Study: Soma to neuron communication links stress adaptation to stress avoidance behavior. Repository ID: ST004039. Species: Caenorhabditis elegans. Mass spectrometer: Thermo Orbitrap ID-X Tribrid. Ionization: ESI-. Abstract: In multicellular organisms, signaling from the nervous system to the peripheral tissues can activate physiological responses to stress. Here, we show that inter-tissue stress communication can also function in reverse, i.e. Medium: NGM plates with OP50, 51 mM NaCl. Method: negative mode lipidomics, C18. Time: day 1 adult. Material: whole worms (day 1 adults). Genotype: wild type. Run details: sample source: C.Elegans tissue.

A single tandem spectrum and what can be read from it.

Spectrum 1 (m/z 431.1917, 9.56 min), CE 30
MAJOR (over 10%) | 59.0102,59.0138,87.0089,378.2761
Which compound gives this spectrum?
Composition C20H31O10-; not identified further. This scan alone may not settle the call. The spectrum may be mixed.
Assigned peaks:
m/z 87.0089 C3H3O3-
m/z 59.0138 C2H3O2-
